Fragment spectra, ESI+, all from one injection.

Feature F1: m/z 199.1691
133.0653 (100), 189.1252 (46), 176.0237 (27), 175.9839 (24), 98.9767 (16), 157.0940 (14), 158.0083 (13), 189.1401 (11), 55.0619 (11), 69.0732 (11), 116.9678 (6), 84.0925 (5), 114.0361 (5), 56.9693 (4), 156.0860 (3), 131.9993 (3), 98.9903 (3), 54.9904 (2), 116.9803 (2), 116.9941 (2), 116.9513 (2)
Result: Ion formula probably C12H23O2+. This spectrum alone may not be enough to confirm it. Much of the strong signal is not assigned to this ion. Eluted at 95 s.

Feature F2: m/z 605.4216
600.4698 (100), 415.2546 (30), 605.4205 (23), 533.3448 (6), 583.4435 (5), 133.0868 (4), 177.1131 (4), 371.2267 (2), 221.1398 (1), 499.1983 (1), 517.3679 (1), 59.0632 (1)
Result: Ion formula C30H62NaO10+; adduct and structure open. This ion alone may not settle the call. Much of the strong signal is not assigned to this ion. Eluted at 97 s.

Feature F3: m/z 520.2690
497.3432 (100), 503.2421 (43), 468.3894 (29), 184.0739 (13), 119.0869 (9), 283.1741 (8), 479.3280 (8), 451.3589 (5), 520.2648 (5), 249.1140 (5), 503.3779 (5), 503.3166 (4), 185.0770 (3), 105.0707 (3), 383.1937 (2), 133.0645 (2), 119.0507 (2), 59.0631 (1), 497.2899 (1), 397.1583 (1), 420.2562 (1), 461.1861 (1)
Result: Neutral losses: NH3 to 503.2421. Small ions: 119.0869 C9H11+. No confident formula. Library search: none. Eluted at 99 s.

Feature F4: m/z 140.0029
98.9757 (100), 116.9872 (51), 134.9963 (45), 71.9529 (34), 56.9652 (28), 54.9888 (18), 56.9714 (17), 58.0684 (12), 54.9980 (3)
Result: Likely inorganic or metal-containing ion. Eluted at 108 s.

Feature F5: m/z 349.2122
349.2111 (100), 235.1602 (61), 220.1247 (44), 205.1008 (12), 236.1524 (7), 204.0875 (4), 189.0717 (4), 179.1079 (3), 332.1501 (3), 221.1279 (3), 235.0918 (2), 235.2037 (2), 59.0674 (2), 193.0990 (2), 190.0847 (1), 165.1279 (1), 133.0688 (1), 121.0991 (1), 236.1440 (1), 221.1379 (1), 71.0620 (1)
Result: Candidate ion formulas, none certain: C17H34O5P+ 0.18. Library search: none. Eluted at 110 s.

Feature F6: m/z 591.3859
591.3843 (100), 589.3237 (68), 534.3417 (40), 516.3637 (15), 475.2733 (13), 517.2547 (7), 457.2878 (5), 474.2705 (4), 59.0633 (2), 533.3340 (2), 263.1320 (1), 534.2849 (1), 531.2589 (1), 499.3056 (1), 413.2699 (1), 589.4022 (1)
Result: Ion formula C29H60KO9+; adduct and structure open. This ion alone may not settle the call. Much of the strong signal is not assigned to this ion. Eluted at 113 s.

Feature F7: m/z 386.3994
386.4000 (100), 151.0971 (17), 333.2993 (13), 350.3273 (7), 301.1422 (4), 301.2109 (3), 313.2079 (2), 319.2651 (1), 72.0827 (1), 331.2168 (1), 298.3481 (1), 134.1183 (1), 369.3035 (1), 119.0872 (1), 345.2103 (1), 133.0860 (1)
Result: Ion C24H52NO2+, likely [M]+ of C24H52NO2; structure open. Eluted at 134 s.

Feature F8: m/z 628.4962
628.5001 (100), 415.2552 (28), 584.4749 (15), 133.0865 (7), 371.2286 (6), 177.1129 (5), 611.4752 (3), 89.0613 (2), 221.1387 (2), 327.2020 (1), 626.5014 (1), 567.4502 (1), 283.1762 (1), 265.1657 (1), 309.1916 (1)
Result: Ion C32H70NO10+, likely [M+NH4]+ of C32H66O10; structure open. This scan alone may not settle the call. Eluted at 137 s.
Ranked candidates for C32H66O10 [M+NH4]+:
CCCCCCCCCCCCCCOCCOCCOCCOCCOCCOCCOCCOCCOCCO 0.15
not listed 0.85
Fragment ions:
89.0613: C4H9O2+
133.0865: C6H13O3+
177.1129: C8H17O4+
221.1387: C10H21O5+
327.2020: C14H31O8+
371.2286: C16H35O9+
415.2552: C18H39O10+
611.4752: C32H67O10+ loss of NH3
628.5001: precursor

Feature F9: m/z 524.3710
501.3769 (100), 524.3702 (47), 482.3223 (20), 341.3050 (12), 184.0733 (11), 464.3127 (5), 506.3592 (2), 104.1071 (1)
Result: Ion formula C26H55NO7P+; adduct and structure open. Much of the strong signal is not assigned to this ion. Eluted at 147 s.

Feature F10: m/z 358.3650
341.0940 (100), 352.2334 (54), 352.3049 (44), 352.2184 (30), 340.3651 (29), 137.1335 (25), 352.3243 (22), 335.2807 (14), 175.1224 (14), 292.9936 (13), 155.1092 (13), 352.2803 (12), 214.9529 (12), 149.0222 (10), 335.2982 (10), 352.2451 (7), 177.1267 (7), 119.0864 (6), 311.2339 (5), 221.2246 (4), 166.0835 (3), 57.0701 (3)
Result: Small ions: 137.1335 C10H17+, 119.0864 C9H11+. No confident formula. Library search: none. Eluted at 149 s.

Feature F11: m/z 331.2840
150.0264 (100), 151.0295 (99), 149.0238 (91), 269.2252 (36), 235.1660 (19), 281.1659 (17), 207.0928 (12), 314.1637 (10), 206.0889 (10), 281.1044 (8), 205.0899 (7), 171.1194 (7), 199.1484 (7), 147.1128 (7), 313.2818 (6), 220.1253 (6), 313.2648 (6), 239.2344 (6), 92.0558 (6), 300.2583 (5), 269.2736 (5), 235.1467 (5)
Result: Ion formula C19H39O4+; adduct and structure open. This scan alone may not settle the call. Much of the strong signal is not assigned to this ion. Eluted at 152 s.

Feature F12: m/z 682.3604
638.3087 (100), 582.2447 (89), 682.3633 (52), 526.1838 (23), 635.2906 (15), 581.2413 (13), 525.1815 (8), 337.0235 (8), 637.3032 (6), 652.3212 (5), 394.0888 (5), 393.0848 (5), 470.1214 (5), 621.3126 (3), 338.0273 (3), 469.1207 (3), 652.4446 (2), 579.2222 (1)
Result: Candidate ion formulas, none certain: C38H52NO10+ 0.12. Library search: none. Eluted at 155 s.

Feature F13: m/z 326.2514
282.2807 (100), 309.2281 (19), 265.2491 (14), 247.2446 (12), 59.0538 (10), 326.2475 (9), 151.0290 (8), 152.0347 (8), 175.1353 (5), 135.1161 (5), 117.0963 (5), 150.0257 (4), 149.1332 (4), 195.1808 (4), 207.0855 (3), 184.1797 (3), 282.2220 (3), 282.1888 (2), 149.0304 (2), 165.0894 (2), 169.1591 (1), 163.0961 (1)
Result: Candidate ion formulas, none certain: C19H36NOS+ 0.14. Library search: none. Eluted at 159 s.

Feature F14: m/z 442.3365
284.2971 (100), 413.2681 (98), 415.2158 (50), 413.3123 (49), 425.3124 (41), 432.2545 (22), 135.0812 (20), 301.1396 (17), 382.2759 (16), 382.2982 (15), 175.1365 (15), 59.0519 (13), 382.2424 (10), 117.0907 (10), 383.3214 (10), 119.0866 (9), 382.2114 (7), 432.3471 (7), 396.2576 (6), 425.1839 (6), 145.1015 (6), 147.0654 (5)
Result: Neutral losses: NH3 to 425.3124. Small ions: 145.1015 C11H13+, 119.0866 C9H11+. No confident formula. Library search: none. Eluted at 178 s.

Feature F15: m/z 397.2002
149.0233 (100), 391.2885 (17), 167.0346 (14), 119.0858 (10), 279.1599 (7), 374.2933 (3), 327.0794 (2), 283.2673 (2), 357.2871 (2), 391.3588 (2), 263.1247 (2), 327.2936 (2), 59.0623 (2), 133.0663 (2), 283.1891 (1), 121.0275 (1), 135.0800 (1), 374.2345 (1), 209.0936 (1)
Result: Ion formula probably C24H29O5+. Eluted at 181 s.
Fragment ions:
119.0858: C9H11+
149.0233: C8H5O3+
167.0346: C8H7O4+
279.1599: C16H23O4+ loss of C8H6O

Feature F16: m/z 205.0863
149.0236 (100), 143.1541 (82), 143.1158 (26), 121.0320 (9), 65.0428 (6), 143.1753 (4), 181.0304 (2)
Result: Ion formula C12H13O3+; adduct and structure open. May be an in-source fragment. Much of the strong signal is not assigned to this ion. Eluted at 182 s.

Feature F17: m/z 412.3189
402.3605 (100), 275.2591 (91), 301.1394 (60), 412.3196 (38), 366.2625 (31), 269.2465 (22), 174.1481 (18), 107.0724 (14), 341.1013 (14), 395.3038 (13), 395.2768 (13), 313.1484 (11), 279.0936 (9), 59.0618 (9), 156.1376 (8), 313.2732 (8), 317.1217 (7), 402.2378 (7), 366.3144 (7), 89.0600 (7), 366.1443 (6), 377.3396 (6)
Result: Small ions: 89.0600 C4H9O2+, 59.0618 C2H7N2+. No confident formula. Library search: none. Eluted at 184 s.

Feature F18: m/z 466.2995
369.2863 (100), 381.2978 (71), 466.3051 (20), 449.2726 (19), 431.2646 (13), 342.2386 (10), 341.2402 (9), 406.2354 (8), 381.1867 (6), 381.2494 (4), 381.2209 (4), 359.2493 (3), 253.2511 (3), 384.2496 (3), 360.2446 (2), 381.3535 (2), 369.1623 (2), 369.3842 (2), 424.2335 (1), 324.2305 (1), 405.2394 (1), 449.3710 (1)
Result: Neutral losses: NH3 to 449.2726, H2O + NH3 to 431.2646. No confident formula. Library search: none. Eluted at 193 s.

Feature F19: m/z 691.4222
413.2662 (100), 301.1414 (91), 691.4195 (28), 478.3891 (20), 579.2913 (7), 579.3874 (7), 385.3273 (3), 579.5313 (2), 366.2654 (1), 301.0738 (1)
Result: Ion formula probably C40H60NaO8+. Eluted at 202 s.
Fragment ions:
301.1414: C16H22NaO4+
579.2913: C32H44NaO8+ loss of C8H16
691.4195: precursor

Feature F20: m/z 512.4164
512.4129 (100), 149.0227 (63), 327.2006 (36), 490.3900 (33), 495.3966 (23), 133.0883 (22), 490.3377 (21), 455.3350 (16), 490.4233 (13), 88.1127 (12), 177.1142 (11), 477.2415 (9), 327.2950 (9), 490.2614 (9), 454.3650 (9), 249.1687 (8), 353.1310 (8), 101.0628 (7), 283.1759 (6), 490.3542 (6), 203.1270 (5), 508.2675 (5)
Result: Ion formula probably C26H58NO8+. Eluted at 209 s.

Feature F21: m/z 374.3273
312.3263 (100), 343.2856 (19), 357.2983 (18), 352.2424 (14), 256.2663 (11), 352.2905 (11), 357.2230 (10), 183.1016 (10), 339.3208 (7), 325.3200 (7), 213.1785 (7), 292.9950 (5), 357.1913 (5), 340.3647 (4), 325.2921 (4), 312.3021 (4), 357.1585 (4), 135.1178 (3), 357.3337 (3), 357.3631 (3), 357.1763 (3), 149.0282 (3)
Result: Ion formula probably C21H44NO4+. Eluted at 221 s.
Fragment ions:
183.1016: C10H15O3+ loss of C11H29NO
256.2663: C16H34NO+ loss of C5H10O3
312.3263: C20H42NO+ loss of CH2O3
343.2856: C20H39O4+ loss of CH5N
357.2983: C21H41O4+ loss of NH3

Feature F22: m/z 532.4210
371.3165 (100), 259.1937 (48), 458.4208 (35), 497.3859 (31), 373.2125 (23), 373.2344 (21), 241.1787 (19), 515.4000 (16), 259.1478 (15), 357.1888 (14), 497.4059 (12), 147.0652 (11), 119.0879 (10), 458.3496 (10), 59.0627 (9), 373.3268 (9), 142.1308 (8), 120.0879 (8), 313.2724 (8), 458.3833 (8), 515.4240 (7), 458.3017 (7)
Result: Neutral losses: H2O + NH3 to 497.3859, C2H2O3 to 458.4208. Candidate ion formulas, none certain: C29H58NO7+ 0.46. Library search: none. Eluted at 250 s.

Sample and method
Species: Mus musculus
Run details: time: 1 year old; material: retinal tissue; genotype: ABCA1/ABCG1 double knockout, RPE specific (Tyrosinase Cre); method: QTOF positive mode; sex: male
Study: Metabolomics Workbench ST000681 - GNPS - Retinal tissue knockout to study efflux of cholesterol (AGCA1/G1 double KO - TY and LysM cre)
